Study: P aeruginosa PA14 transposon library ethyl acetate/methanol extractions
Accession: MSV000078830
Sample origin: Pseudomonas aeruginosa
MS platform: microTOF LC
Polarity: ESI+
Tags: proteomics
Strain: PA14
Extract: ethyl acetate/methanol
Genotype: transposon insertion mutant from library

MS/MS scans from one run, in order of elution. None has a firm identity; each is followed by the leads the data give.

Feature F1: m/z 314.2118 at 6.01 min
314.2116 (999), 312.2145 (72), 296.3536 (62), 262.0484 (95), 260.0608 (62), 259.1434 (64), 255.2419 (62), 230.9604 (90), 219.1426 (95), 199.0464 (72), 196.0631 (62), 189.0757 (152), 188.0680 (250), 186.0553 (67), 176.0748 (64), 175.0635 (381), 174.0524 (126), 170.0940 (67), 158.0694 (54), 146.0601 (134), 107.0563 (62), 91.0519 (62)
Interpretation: Ion C20H28NO2+, likely [M+H]+ of C20H27NO2; structure open.

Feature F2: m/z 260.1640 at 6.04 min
260.1626 (999) [C16H22NO2+ (precursor)], 258.1528 (22), 242.1458 (22), 221.1385 (28), 203.0868 (33), 202.0840 (21) [C12H12NO2+ (C4H10 lost)], 201.0752 (27), 200.0691 (32), 190.0894 (25), 188.0733 (99), 187.0517 (25), 186.0538 (114), 177.0725 (80), 176.0615 (59), 175.0630 (449), 162.0614 (28), 159.0355 (22), 156.0726 (30), 147.0691 (112), 146.0619 (66) [C9H8NO+ (C7H14O lost)], 133.0539 (23), 118.0691 (37)
Interpretation: Ion C16H22NO2+, likely [M+H]+ of C16H21NO2; structure open. Confidence 0.75.
Structure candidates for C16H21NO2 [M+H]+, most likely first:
- 17% 2-heptyl-3-hydroxy-4(1H)-Quinolone, CCCCCCCc1nc2ccccc2c(O)c1O
- 83% none of these

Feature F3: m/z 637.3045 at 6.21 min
582.2410 (475), 581.2425 (999) [C29H43O8P2+ (C4H8 lost)], 558.2997 (96), 526.1774 (199), 525.1730 (461), 469.9454 (71), 469.1134 (134) [C21H27O8P2+ (C12H24 lost)], 458.3419 (65), 394.0901 (188), 393.0871 (535) [C15H23O8P2+], 355.0327 (128), 337.0249 (663), 295.1320 (79), 287.1924 (79), 283.1082 (90) [C14H20O4P+], 277.0965 (93), 274.8411 (109), 239.0449 (90), 155.0867 (65) [C12H11+], 151.0179 (76), 148.1259 (63), 147.1245 (106)
Interpretation: Tentative composition C33H51O8P2+. Confidence 0.58.
Structure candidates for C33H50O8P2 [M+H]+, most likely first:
- 47% CC(C)(C)c1ccc(OP2(=O)OCC3(CO2)COP(=O)(Oc2ccc(C(C)(C)C)cc2C(C)(C)C)OC3)c(C(C)(C)C)c1
- 53% none of these

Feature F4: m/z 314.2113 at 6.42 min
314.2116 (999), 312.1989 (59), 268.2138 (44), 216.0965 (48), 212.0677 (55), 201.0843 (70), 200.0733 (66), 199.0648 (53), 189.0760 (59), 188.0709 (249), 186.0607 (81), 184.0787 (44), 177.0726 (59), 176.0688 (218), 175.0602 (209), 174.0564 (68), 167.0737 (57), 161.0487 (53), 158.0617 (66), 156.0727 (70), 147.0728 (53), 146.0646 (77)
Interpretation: Ion C20H28NO2+, likely [M+H]+ of C20H27NO2; structure open.

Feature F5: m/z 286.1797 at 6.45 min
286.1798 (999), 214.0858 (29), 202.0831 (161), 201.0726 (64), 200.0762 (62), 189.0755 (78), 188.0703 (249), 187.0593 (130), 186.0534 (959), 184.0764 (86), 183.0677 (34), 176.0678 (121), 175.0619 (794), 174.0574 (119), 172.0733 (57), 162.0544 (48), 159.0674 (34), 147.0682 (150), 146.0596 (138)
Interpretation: Likely calcium adduct ion: CaC15H29NNa+. Confidence 0.79.

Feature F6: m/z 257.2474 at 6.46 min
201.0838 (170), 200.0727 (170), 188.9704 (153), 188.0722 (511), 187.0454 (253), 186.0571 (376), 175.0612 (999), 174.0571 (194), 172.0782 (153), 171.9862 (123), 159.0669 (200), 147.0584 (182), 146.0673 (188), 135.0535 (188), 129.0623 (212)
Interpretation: Tentative composition C16H33O2+. This scan alone may not settle the call. Much of the strong signal is not assigned to this ion.

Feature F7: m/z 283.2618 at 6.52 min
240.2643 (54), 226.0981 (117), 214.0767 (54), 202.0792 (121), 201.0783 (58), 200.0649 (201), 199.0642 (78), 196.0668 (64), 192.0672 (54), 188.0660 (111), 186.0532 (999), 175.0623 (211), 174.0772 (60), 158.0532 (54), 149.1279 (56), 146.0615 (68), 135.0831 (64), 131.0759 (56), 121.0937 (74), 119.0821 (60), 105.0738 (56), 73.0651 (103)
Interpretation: Tentative composition C18H35O2+. This scan alone may not settle the call. Much of the strong signal is not assigned to this ion.

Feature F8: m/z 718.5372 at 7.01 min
579.5278 (112), 578.5178 (348) [C36H68NO4+ (C3H9O4P lost)], 577.5179 (999) [C37H69O4+ (C2H8NO4P lost)], 576.5074 (57) [C33H71NO4P+ (C6H6O4 lost)], 575.4970 (88), 460.7599 (52), 379.1646 (44), 361.2358 (44) [C22H33O4+], 313.2791 (57), 287.1541 (44), 282.2785 (59) [C18H36NO+], 266.2544 (45), 265.2526 (93) [C18H33O+], 247.2441 (75) [C18H31+], 239.2376 (138) [C16H31O+], 191.1851 (52), 181.1412 (48), 130.1582 (44) [C8H20N+], 123.1112 (65), 121.1009 (60) [C9H13+], 97.1002 (92) [C7H13+], 85.0979 (44)
Interpretation: Ion C39H77NO8P+, likely [M+H]+ of C39H76NO8P; structure open. Confidence 0.97.

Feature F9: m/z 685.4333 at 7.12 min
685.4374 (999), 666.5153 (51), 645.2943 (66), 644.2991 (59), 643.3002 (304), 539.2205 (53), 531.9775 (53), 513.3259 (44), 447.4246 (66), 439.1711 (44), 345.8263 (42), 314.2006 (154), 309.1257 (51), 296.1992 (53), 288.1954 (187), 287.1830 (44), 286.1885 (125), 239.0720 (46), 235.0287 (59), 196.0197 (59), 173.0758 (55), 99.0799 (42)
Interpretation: Ion formula C42H63NaO4P+; adduct and structure open. This ion alone may not settle the call.

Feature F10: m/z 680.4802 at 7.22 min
664.4489 (158) [C41H63NO4P+ (CH4 lost)], 663.4496 (289) [C42H64O4P+ (NH3 lost)], 608.3945 (299), 607.3938 (746) [C38H56O4P+ (C4H11N lost)], 553.3245 (66), 552.3271 (170), 551.3256 (712) [C34H48O4P+ (C8H19N lost)], 498.2814 (78) [C29H41NO4P+ (C13H26 lost)], 497.2753 (95), 496.2679 (335), 495.2668 (999) [C30H40O4P+ (C12H27N lost)], 440.2025 (160) [C25H31NO4P+], 439.1933 (649), 385.3703 (63), 384.1242 (73), 383.1335 (107), 363.2492 (66), 328.0644 (100), 308.1157 (73), 301.0298 (87), 286.1827 (141), 147.1188 (85)
Interpretation: [M+NH4]+ of C42H63O4P, probably Tris(2,4-di-tert-butylphenyl)phosphate, CC(C)(C)c1ccc(OP(=O)(Oc2ccc(C(C)(C)C)cc2C(C)(C)C)Oc2ccc(C(C)(C)C)cc2C(C)(C)C)c(C(C)(C)C)c1. Likely class: Organic phosphoric acids and derivatives. Confidence 0.76.
Structure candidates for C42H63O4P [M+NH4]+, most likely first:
- 76% Tris(2,4-di-tert-butylphenyl)phosphate, CC(C)(C)c1ccc(OP(=O)(Oc2ccc(C(C)(C)C)cc2C(C)(C)C)Oc2ccc(C(C)(C)C)cc2C(C)(C)C)c(C(C)(C)C)c1
- 24% none of these

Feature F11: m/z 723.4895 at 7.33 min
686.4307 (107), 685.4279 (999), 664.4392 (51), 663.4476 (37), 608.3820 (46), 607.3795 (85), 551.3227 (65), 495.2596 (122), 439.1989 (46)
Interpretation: Tentative composition C39H73NaO8P+. This ion alone may not settle the call. Much of the strong signal is not assigned to this ion.

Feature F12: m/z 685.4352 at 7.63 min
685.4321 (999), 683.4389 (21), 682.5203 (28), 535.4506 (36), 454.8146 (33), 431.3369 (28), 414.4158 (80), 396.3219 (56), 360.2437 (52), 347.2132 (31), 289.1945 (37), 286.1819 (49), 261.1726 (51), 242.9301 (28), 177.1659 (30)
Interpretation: Tentatively Tris(2,4-di-tert-butylphenyl)phosphate, CC(C)(C)c1ccc(OP(=O)(Oc2ccc(C(C)(C)C)cc2C(C)(C)C)Oc2ccc(C(C)(C)C)cc2C(C)(C)C)c(C(C)(C)C)c1 (C42H63O4P, [M+Na]+). This ion alone may not settle the call. Confidence 0.54.

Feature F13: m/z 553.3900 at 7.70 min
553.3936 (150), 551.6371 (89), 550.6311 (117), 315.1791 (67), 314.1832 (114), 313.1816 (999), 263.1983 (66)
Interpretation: Tentative composition C30H58NaO5S+. Confidence 0.71.
Structure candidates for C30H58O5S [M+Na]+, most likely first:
- 37% Didodecyl 3,3'-sulphinylbispropionate, CCCCCCCCCCCCOC(=O)CC[S+]([O-])CCC(=O)OCCCCCCCCCCCC
- 63% none of these

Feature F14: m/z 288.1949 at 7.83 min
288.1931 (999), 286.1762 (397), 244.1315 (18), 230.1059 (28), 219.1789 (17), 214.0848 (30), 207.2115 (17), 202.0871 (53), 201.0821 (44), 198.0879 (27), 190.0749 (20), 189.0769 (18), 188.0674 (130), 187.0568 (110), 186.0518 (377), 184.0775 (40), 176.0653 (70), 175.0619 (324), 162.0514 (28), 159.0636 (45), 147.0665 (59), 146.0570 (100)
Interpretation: Tentative composition C18H26NO2+. This scan alone may not settle the call.

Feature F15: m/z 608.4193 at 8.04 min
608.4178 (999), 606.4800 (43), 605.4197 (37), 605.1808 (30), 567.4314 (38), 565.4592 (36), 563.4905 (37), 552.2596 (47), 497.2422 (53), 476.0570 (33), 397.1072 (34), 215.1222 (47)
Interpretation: Tentative composition C36H60NNaO3P+. This ion alone may not settle the call.

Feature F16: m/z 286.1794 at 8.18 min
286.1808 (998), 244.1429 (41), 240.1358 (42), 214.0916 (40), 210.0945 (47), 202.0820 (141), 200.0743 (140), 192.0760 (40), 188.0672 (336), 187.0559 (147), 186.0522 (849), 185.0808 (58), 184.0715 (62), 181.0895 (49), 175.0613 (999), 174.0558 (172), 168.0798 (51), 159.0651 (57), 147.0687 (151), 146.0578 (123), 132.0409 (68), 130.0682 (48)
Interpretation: Tentative composition C18H24NO2+. This scan alone may not settle the call.

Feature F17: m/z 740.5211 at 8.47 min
740.5295 (126), 697.4790 (199) [C37H71NaO8P+ (C2H5N lost)], 648.4924 (66), 617.5521 (69) [C38H74NaO4+ (CH2NO4P lost)], 600.5010 (92), 599.4920 (263), 578.5421 (76), 577.5115 (284), 454.2708 (62) [C22H42NNaO5P+], 372.2095 (66), 357.2374 (62), 288.1908 (117), 286.1780 (71), 226.9487 (108), 204.1327 (69), 165.0121 (71), 164.0073 (999) [C2H8NNaO4P+], 156.1124 (69), 146.0003 (57) [C4H5NO3P+], 120.9626 (195), 111.1104 (89), 94.0667 (69) [C6H8N+]
Interpretation: Ion C39H76NNaO8P+, likely [M+Na]+ of C39H76NO8P; structure open. Likely class: Glycerophospholipids. Confidence 0.75.

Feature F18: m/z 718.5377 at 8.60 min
579.5283 (91), 578.5168 (264), 577.5159 (999) [C37H69O4+ (C2H8NO4P lost)], 575.4990 (129), 547.6860 (58), 351.8595 (42), 339.2849 (77), 313.2693 (53), 308.2914 (81) [C20H38NO+], 283.2839 (49), 282.2891 (108), 267.2610 (49), 266.2540 (48), 265.2550 (91) [C18H33O+], 239.2374 (113) [C16H31O+], 151.1037 (45), 137.1279 (51), 109.1010 (94) [C8H13+], 99.0791 (49) [C6H11O+], 95.0856 (46) [C7H11+], 71.0829 (91), 69.0680 (48) [C5H9+]
Interpretation: Tentative composition C39H77NO8P+. This scan alone may not settle the call. Confidence 0.82.
